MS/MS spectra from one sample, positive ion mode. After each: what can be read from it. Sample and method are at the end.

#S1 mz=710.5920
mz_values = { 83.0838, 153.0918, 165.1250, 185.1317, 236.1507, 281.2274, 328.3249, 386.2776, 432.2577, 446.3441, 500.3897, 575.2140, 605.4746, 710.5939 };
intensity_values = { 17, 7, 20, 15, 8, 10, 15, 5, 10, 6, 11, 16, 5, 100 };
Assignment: Ion formula probably C42H80NO7+. This scan alone may not settle the call. It comes off at 11.2 min.

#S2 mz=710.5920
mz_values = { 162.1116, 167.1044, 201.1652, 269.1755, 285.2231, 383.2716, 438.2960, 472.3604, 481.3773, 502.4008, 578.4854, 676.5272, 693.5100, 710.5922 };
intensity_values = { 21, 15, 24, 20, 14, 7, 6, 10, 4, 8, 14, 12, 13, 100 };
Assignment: Ion formula probably C42H80NO7+. This scan alone may not settle the call. It comes off at 10.9 min.

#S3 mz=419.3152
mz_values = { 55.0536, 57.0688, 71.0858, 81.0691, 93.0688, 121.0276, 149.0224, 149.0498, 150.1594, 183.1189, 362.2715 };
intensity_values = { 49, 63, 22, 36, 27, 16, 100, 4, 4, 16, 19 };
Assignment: Likely formula C26H42O4 ([M+H]+, ion C26H43O4+). Likely class: Benzene and substituted derivatives. (p = 0.85). It comes off at 11.0 min.
Peaks:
- 55.0536: C4H7+
- 71.0858: C5H11+
- 81.0691: C6H9+
- 121.0276: C7H5O2+
- 149.0224: C8H5O3+
Possible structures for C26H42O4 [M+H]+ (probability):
- 14% Octyl decyl phthalate, CCCCCCCCCCOC(=O)c1ccccc1C(=O)OCCCCCCCC
- 9% Diisononyl phthalate, CC(C)CCCCCCOC(=O)c1ccccc1C(=O)OCCCCCCC(C)C
- 7% Dinonyl phthalate, CCCCCCCCCOC(=O)c1ccccc1C(=O)OCCCCCCCCC
- 5% 1-O-heptyl 2-O-undecyl benzene-1,2-dicarboxylate, CCCCCCCCCCCOC(=O)c1ccccc1C(=O)OCCCCCCC
- 3% bis(4,6-dimethylheptyl) benzene-1,2-dicarboxylate, CC(C)CC(C)CCCOC(=O)c1ccccc1C(=O)OCCCC(C)CC(C)C
- 62% not listed

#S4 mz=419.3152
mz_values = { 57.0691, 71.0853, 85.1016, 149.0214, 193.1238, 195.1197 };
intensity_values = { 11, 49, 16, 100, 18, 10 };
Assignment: The ion is C26H43O4+. This scan alone may not settle the call. Much of the strong signal is not assigned to this ion. It comes off at 11.1 min.

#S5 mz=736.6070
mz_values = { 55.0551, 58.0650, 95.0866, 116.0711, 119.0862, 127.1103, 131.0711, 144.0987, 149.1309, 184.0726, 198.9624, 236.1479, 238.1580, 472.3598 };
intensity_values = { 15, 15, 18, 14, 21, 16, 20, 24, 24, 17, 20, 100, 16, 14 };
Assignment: Ion formula probably C44H82NO7+. This scan alone may not settle the call. (p = 0.75). It comes off at 11.2 min.
Peaks:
- 55.0551: C4H7+
- 119.0862: C9H11+
- 131.0711: C6H11O3+
- 236.1479: C10H22NO5+
- 238.1580: C17H20N+

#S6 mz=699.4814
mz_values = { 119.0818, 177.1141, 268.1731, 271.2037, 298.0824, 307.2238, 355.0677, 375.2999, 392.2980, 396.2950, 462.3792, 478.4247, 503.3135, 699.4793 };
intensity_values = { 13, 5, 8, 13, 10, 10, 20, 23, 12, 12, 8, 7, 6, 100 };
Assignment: Ion formula probably C40H68NaO8+. Another ion of the same compound would help confirm this. It comes off at 11.0 min.

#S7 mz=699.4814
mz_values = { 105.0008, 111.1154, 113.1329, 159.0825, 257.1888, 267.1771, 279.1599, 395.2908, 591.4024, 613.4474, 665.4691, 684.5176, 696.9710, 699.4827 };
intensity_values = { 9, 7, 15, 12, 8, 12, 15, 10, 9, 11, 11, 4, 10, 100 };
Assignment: Ion formula probably C40H68NaO8+. Another ion of the same compound would help confirm this. It comes off at 11.0 min.

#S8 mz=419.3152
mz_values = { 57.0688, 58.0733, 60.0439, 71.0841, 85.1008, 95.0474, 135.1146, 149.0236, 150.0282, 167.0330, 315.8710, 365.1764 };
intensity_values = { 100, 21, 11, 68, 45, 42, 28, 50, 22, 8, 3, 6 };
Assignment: The ion is C26H43O4+. This scan alone may not settle the call. It comes off at 11.0 min.

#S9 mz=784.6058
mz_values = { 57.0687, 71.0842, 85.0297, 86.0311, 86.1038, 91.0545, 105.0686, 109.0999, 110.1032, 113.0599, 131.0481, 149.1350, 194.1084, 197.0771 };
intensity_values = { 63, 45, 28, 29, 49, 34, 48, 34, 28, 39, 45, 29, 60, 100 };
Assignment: Fragments with one fitting formula: 113.0599 C6H9O2+, 91.0545 C7H7+. Commonly read as 91.0545 (benzyl or tropylium), though other structures fit. No confident formula. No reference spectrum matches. It comes off at 11.3 min.

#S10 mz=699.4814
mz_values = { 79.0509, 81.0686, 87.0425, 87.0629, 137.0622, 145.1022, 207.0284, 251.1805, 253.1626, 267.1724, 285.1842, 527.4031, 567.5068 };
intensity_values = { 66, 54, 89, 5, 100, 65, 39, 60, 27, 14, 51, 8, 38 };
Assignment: Ion formula probably C40H68NaO8+. Another ion of the same compound would help confirm this. It comes off at 11.0 min.

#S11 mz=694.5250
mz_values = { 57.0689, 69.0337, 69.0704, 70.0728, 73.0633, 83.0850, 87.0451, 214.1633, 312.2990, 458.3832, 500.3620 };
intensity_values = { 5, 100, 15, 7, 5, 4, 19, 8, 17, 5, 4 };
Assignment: Ion formula probably C40H72NO8+. (p = 0.70). It comes off at 11.0 min.
Peaks:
- 57.0689: C4H9+
- 69.0337: C4H5O+
- 69.0704: C5H9+
- 83.0850: C6H11+
- 458.3832: C26H52NO5+

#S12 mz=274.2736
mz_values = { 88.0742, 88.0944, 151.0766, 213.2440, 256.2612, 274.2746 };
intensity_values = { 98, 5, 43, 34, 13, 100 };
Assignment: Ion formula probably C16H36NO2+. It comes off at 11.2 min.

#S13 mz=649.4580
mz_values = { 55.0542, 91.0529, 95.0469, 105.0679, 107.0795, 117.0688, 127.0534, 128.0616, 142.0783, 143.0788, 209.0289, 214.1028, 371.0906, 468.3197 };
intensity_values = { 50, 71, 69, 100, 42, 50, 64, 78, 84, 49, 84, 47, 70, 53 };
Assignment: Fragments with one fitting formula: 127.0534 C10H7+, 55.0542 C4H7+. No confident formula. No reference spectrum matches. It comes off at 11.0 min.

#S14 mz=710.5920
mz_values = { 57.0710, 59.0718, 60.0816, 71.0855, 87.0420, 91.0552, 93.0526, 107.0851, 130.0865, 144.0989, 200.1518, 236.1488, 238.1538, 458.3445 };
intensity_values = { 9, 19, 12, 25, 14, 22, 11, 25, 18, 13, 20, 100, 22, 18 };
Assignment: Ion formula probably C42H80NO7+. (p = 0.80). It comes off at 11.2 min.
Peaks:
- 71.0855: C5H11+
- 107.0851: C8H11+
- 236.1488: C10H22NO5+

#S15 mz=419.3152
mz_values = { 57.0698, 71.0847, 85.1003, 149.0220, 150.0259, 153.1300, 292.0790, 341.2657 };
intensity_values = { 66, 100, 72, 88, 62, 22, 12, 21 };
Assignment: The ion is C26H43O4+. This scan alone may not settle the call. (p = 0.98). It comes off at 11.2 min.
Peaks:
- 57.0698: C4H9+
- 71.0847: C5H11+
- 85.1003: C6H13+
Possible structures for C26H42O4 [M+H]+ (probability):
- 23% Diisononyl phthalate, CC(C)CCCCCCOC(=O)c1ccccc1C(=O)OCCCCCCC(C)C
- 5% Dinonyl phthalate, CCCCCCCCCOC(=O)c1ccccc1C(=O)OCCCCCCCCC
- 5% Octyl decyl phthalate, CCCCCCCCCCOC(=O)c1ccccc1C(=O)OCCCCCCCC
- 4% bis(2-ethylheptyl) benzene-1,2-dicarboxylate, CCCCCC(CC)COC(=O)c1ccccc1C(=O)OCC(CC)CCCCC
- 63% not listed

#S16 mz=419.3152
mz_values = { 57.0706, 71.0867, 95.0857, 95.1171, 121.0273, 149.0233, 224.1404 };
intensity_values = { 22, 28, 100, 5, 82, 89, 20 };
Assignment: Likely formula C26H42O4 ([M+H]+, ion C26H43O4+). (p = 0.86). It comes off at 11.2 min.
Peaks:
- 57.0706: C4H9+
- 95.0857: C7H11+
- 149.0233: C8H5O3+
- 224.1404: C13H20O3+•
Possible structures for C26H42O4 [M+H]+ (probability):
- 16% Octyl decyl phthalate, CCCCCCCCCCOC(=O)c1ccccc1C(=O)OCCCCCCCC
- 13% Diisononyl phthalate, CC(C)CCCCCCOC(=O)c1ccccc1C(=O)OCCCCCCC(C)C
- 9% Dinonyl phthalate, CCCCCCCCCOC(=O)c1ccccc1C(=O)OCCCCCCCCC
- 4% 1-O-heptyl 2-O-undecyl benzene-1,2-dicarboxylate, CCCCCCCCCCCOC(=O)c1ccccc1C(=O)OCCCCCCC
- 3% CC(C)CCCCCCCCOC(=O)c1ccccc1C(=O)OCCCCC(C)C
- 55% not listed

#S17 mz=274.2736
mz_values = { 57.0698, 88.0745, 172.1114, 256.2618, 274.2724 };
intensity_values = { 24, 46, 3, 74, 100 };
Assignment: The ion is C16H36NO2+. It comes off at 11.1 min.

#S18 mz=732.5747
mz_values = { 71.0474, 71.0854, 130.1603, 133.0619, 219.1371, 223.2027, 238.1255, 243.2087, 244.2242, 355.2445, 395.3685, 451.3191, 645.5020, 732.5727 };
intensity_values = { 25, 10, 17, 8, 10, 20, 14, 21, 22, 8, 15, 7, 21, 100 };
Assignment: Ion formula probably C42H79NNaO7+. Another ion of the same compound would help confirm this. It comes off at 11.2 min.

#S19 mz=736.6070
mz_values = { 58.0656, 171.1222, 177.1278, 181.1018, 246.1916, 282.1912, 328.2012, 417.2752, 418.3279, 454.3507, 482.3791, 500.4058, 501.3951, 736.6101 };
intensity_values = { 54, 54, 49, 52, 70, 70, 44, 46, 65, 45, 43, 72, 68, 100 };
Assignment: Ion formula probably C44H82NO7+. This scan alone may not settle the call. It comes off at 11.0 min.

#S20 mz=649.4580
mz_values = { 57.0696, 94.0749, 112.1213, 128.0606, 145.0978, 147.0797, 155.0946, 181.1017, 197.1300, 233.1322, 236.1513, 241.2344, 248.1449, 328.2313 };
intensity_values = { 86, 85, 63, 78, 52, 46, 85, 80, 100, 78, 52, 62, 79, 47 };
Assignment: Fragments with one fitting formula: 57.0696 C4H9+. No confident formula. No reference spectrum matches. It comes off at 11.0 min.

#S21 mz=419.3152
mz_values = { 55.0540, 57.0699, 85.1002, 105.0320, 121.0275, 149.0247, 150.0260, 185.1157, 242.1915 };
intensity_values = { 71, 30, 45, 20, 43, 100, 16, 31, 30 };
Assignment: Likely formula C26H42O4 ([M+H]+, ion C26H43O4+). It comes off at 11.1 min.

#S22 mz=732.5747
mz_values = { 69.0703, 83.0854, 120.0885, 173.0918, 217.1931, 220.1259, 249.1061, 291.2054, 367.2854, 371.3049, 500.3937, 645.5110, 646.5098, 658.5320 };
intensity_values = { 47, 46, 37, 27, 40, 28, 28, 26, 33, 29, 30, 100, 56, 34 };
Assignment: Ion formula probably C42H79NNaO7+. Another ion of the same compound would help confirm this. (p = 0.73). It comes off at 11.3 min.
Peaks:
- 69.0703: C5H9+
- 83.0854: C6H11+
- 367.2854: C22H39O4+
- 645.5110: C40H69O6+

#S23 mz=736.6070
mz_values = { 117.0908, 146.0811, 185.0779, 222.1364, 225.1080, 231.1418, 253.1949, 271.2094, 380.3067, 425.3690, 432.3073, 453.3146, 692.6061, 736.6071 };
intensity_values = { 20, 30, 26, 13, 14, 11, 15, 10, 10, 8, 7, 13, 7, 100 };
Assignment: Ion formula probably C44H82NO7+. This scan alone may not settle the call. It comes off at 11.1 min.

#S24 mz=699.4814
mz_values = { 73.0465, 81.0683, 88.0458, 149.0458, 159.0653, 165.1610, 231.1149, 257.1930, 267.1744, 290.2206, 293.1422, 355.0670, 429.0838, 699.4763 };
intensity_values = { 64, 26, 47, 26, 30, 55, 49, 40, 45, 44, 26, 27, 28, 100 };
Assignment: Ion formula probably C40H68NaO8+. (p = 0.54). It comes off at 11.0 min.
Peaks:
- 159.0653: C7H11O4+
- 267.1744: C19H23O+
- 699.4763: C40H68NaO8+ (precursor)

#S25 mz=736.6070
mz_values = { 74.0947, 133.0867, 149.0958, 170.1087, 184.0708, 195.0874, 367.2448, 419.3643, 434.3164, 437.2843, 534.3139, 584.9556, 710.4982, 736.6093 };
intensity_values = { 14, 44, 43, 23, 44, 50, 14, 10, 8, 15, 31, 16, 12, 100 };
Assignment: Fragments with one fitting formula: 133.0867 C6H13O3+. Commonly read as 133.0867 (polyethylene glycol unit), though other structures fit. No confident formula. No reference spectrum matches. It comes off at 10.9 min.

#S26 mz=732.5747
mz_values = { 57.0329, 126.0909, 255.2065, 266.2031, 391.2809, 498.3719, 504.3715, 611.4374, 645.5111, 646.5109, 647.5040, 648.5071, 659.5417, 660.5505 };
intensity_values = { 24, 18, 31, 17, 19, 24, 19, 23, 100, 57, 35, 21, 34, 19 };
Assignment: Ion formula probably C42H79NNaO7+. Another ion of the same compound would help confirm this. (p = 0.78). It comes off at 11.2 min.
Peaks:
- 57.0329: C3H5O+
- 126.0909: C7H12NO+
- 266.2031: C20H26+•
- 391.2809: C22H40NaO4+
- 645.5111: C40H69O6+
- 660.5505: C39H75NNaO5+

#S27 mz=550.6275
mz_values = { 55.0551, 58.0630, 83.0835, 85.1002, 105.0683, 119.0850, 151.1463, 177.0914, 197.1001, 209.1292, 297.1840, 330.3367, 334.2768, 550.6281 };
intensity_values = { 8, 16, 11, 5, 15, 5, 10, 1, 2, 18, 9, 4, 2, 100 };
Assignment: Ion formula probably C38H80N+. This scan alone may not settle the call. It comes off at 11.0 min.

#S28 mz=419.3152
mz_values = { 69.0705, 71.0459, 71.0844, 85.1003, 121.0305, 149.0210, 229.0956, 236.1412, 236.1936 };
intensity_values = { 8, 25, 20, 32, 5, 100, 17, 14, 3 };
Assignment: The ion is C26H43O4+. This scan alone may not settle the call. Much of the strong signal is not assigned to this ion. It comes off at 10.9 min.

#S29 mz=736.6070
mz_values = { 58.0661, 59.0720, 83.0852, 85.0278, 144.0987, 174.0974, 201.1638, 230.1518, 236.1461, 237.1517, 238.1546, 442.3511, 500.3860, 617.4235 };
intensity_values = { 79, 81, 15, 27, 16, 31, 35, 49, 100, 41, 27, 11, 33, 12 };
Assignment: Ion formula probably C44H82NO7+. This scan alone may not settle the call. It comes off at 11.0 min.

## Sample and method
Organism: Tunicata
Acquired on: 6545 Q-TOF LC/MS
Preparation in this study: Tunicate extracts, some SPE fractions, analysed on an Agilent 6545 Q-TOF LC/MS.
Material: tunicate
Method: Agilent 6545 Q-TOF LC/MS
Title: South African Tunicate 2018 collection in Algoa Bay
